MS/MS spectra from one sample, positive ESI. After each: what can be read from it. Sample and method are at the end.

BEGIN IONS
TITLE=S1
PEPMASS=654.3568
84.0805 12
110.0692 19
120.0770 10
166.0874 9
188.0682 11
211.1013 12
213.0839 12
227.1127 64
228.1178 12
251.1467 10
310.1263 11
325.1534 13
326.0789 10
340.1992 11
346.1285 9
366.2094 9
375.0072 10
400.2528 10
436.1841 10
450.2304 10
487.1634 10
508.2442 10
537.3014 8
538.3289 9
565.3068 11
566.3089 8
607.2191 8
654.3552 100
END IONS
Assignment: Fragments with one fitting formula: 84.0805 C5H10N+. Commonly read as 84.0805 (lysine or pipecolate immonium), though other structures fit. No confident formula. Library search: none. Observed at 0.9 min.

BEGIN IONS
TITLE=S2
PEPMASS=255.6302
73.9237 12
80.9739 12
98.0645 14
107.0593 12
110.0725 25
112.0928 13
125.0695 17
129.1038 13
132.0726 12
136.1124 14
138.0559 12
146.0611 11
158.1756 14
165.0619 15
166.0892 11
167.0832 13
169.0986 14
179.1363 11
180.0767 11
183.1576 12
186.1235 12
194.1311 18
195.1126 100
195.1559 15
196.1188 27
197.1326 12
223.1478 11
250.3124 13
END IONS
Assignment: No confident formula. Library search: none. Observed at 1.6 min.

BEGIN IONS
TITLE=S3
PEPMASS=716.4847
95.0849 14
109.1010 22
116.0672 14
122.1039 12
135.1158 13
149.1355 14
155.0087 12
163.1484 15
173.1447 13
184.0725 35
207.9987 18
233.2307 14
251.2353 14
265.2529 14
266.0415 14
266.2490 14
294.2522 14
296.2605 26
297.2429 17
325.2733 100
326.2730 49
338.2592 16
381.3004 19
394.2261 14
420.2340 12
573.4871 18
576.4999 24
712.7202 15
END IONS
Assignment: A weak lead: PS O-32:3, C38H70NO9P, [M+H]+. Estimated probability 0.58. Observed at 9.2 min.

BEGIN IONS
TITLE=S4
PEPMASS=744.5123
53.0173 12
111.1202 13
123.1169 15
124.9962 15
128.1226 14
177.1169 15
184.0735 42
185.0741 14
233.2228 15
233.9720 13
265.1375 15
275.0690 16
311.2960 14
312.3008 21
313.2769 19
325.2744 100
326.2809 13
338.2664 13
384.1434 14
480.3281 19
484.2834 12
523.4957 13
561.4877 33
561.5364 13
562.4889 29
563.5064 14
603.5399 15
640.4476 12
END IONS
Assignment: Ion formula probably C40H75NO9P+. A better scan would help confirm this. Estimated probability 0.68. Observed at 9.5 min.

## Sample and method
Species named by the depositors: Homo sapiens
Acquired on: maXis
Preparation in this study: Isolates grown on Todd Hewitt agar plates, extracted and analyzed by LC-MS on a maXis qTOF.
Medium: Todd Hewitt agar
Material: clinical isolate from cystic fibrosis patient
Project: CF Strains Todd Hewitt Agar
Tags: Cystic fibrosis, bacterial isolates
